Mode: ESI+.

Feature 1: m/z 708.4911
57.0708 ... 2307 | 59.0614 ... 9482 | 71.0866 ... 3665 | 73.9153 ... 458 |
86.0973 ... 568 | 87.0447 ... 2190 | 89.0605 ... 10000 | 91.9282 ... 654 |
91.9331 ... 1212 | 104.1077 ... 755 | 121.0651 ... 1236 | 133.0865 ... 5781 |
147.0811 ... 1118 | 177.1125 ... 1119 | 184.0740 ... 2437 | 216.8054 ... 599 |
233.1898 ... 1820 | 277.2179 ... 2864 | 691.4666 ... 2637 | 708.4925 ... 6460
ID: Ion formula probably C36H70NO12+. (p = 0.61). tR 2.8 min.
Peak assignments: 708.4925 C36H70NO12+ precursor | 691.4666 C36H67O12+ loss of NH3 | 277.2179 C18H29O2+ | 233.1898 C16H25O+ | 177.1125 C8H17O4+ | 147.0811 C10H11O+ | 133.0865 C6H13O3+ | 121.0651 C8H9O+ | 89.0605 C4H9O2+ | 87.0447 C4H7O2+ | 71.0866 C5H11+ | 57.0708 C4H9+
Ranked candidates for C36H66O12 [M+NH4]+: Octoxynol-11, CC(C)(C)CC(C)(C)c1ccc(OCCOCCOCCOCCOCCOCCOCCOCCOCCOCCOCCO)cc1 0.44 | CCCCCCCCc1ccc(OCCOCCOCCOCCOCCOCCOCCOCCOCCOCCOCCO)cc1 0.04 | none of these 0.52

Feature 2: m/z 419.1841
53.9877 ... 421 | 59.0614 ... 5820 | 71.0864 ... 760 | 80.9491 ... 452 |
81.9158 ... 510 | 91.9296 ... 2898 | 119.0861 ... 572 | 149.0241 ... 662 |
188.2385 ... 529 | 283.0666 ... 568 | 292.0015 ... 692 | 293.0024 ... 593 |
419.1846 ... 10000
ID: Fragments with one fitting formula: 119.0861 C9H11+, 71.0864 C5H11+, 59.0614 C2H7N2+. tR 2.8 min.

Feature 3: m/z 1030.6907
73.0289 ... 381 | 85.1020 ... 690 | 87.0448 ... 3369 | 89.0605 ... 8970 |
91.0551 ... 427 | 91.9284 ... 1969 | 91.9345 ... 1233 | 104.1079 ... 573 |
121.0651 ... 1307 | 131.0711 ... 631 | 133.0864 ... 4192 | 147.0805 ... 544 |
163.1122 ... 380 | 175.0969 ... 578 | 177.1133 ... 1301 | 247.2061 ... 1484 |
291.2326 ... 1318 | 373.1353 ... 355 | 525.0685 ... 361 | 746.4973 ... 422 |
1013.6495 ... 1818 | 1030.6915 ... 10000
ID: [M+NH4]+ of C51H96O19; best candidate, uncertain: CCCCCCCCCc1ccc(OCCOCCOCCOCCOCCOCCOCCOCCOCCOCCOCCOCCOCCOCCOCCOCCOCCOCCO)cc1. (p = 0.67). tR 2.9 min.
Peak assignments: 1030.6915 C51H100NO19+ precursor | 746.4973 C35H72NO15+ | 291.2326 C19H31O2+ | 247.2061 C17H27O+ | 177.1133 C8H17O4+ | 175.0969 C8H15O4+ | 163.1122 C11H15O+ | 147.0805 C10H11O+ | 133.0864 C6H13O3+ | 131.0711 C6H11O3+ | 121.0651 C8H9O+ | 91.0551 C7H7+ | 89.0605 C4H9O2+ | 87.0448 C4H7O2+ | 85.1020 C6H13+ | 73.0289 C3H5O2+
Ranked candidates for C51H96O19 [M+NH4]+: CCCCCCCCCc1ccc(OCCOCCOCCOCCOCCOCCOCCOCCOCCOCCOCCOCCOCCOCCOCCOCCOCCOCCO)cc1 0.67 | none of these 0.33

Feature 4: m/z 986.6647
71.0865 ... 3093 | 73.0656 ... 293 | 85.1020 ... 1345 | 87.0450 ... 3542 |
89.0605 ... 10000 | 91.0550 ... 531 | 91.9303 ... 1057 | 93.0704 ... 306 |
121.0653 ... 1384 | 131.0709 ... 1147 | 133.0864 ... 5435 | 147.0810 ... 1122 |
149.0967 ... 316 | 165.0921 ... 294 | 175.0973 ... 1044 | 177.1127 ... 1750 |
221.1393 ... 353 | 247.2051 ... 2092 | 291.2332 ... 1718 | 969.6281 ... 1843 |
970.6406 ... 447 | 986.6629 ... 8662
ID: Tentatively CCCCCCCCCc1ccc(OCCOCCOCCOCCOCCOCCOCCOCCOCCOCCOCCOCCOCCOCCOCCOCCOCCO)cc1 or a related isomer (C49H92O18, [M+NH4]+). (p = 0.52). tR 2.9 min.
Peak assignments: 986.6629 C49H96NO18+ precursor | 970.6406 C48H92NO18+ loss of CH4 | 291.2332 C19H31O2+ | 177.1127 C8H17O4+ | 175.0973 C8H15O4+ | 147.0810 C10H11O+ | 133.0864 C6H13O3+ | 131.0709 C6H11O3+ | 121.0653 C8H9O+ | 91.0550 C7H7+ | 89.0605 C4H9O2+ | 87.0450 C4H7O2+ | 85.1020 C6H13+ | 71.0865 C5H11+
Ranked candidates for C49H92O18 [M+NH4]+: CCCCCCCCCc1ccc(OCCOCCOCCOCCOCCOCCOCCOCCOCCOCCOCCOCCOCCOCCOCCOCCOCCO)cc1 0.37 | CCCCCCC(C)(C)c1ccc(OCCOCCOCCOCCOCCOCCOCCOCCOCCOCCOCCOCCOCCOCCOCCOCCOCCO)cc1 0.08 | CCCCCC(C)(CC)c1ccc(OCCOCCOCCOCCOCCOCCOCCOCCOCCOCCOCCOCCOCCOCCOCCOCCOCCO)cc1 0.07 | none of these 0.48

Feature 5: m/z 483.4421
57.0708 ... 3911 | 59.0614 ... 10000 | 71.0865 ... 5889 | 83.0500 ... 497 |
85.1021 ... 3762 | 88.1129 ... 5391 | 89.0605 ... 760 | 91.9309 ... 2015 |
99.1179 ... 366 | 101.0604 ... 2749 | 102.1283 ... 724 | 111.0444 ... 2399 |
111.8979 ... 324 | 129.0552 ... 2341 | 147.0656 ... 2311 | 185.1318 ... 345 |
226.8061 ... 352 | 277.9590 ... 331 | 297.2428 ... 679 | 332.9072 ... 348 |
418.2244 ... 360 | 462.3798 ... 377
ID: Ion C30H59O4+, likely [M+H]+ of C30H58O4; structure open. This scan alone may not settle the call. (p = 0.91). tR 2.9 min.
Peak assignments: 297.2428 C18H33O3+ loss of C12H26O | 147.0656 C6H11O4+ | 129.0552 C6H9O3+ | 111.0444 C6H7O2+ | 101.0604 C5H9O2+ | 85.1021 C6H13+ | 83.0500 C5H7O+ | 71.0865 C5H11+ | 57.0708 C4H9+
Ranked candidates for C30H58O4 [M+H]+: bis(10-methylundecyl) hexanedioate, CC(C)CCCCCCCCCOC(=O)CCCCC(=O)OCCCCCCCCCC(C)C 0.21 | didodecyl hexanedioate, CCCCCCCCCCCCOC(=O)CCCCC(=O)OCCCCCCCCCCCC 0.08 | bis(2-ethyldecyl) hexanedioate, CCCCCCCCC(CC)COC(=O)CCCCC(=O)OCC(CC)CCCCCCCC 0.04 | bis(2-butyloctyl) hexanedioate, CCCCCCC(CCCC)COC(=O)CCCCC(=O)OCC(CCCC)CCCCCC 0.04 | none of these 0.63

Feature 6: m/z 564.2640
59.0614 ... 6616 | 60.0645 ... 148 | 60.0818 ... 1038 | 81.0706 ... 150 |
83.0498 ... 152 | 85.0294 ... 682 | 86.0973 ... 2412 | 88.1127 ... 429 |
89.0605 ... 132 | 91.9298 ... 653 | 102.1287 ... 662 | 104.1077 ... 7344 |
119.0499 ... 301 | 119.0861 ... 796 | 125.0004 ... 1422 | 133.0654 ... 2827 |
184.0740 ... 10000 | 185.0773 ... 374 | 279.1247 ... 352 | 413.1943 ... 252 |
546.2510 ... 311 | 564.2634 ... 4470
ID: Fragments with one fitting formula: 119.0861 C9H11+, 104.1077 C5H14NO+, 102.1287 C6H16N+, 86.0973 C5H12N+, 85.0294 C4H5O2+, 60.0818 C3H10N+, 59.0614 C2H7N2+. Commonly read as 104.1077 (choline), though other structures fit. tR 2.9 min.

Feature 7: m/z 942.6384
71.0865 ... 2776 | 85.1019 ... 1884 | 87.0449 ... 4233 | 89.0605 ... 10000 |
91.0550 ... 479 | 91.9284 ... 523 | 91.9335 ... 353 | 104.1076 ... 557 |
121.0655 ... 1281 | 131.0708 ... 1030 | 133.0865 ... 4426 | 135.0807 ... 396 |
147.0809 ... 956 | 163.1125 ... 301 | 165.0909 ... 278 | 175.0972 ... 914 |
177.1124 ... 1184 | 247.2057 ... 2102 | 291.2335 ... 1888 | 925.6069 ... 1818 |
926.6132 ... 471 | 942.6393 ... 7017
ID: Tentatively CCCCCCCCCc1ccc(OCCOCCOCCOCCOCCOCCOCCOCCOCCOCCOCCOCCOCCOCCOCCOCCO)cc1 or a related isomer (C47H88O17, [M+NH4]+). (p = 0.52). tR 2.9 min.
Peak assignments: 942.6393 C47H92NO17+ precursor | 291.2335 C19H31O2+ | 247.2057 C17H27O+ | 177.1124 C8H17O4+ | 175.0972 C8H15O4+ | 147.0809 C10H11O+ | 133.0865 C6H13O3+ | 131.0708 C6H11O3+ | 121.0655 C8H9O+ | 91.0550 C7H7+ | 89.0605 C4H9O2+ | 87.0449 C4H7O2+ | 85.1019 C6H13+ | 71.0865 C5H11+
Ranked candidates for C47H88O17 [M+NH4]+: CCCCCCCCCc1ccc(OCCOCCOCCOCCOCCOCCOCCOCCOCCOCCOCCOCCOCCOCCOCCOCCO)cc1 0.37 | CCCCCCC(C)(C)c1ccc(OCCOCCOCCOCCOCCOCCOCCOCCOCCOCCOCCOCCOCCOCCOCCOCCO)cc1 0.07 | CCCCCC(C)(CC)c1ccc(OCCOCCOCCOCCOCCOCCOCCOCCOCCOCCOCCOCCOCCOCCOCCOCCO)cc1 0.06 | CCCC(C)(CC(C)C)c1ccc(OCCOCCOCCOCCOCCOCCOCCOCCOCCOCCOCCOCCOCCOCCOCCOCCO)cc1 0.06 | none of these 0.44

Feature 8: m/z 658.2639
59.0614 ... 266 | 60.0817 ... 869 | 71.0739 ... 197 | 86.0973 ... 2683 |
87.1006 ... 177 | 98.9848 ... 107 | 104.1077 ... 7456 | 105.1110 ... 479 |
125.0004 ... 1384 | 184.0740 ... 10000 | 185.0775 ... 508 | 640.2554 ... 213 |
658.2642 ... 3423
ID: Fragments with one fitting formula: 104.1077 C5H14NO+, 86.0973 C5H12N+, 60.0817 C3H10N+. Commonly read as 104.1077 (choline), though other structures fit. tR 2.9 min.

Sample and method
Sample origin: Homo sapiens
Instrument: Q-Exactive
Study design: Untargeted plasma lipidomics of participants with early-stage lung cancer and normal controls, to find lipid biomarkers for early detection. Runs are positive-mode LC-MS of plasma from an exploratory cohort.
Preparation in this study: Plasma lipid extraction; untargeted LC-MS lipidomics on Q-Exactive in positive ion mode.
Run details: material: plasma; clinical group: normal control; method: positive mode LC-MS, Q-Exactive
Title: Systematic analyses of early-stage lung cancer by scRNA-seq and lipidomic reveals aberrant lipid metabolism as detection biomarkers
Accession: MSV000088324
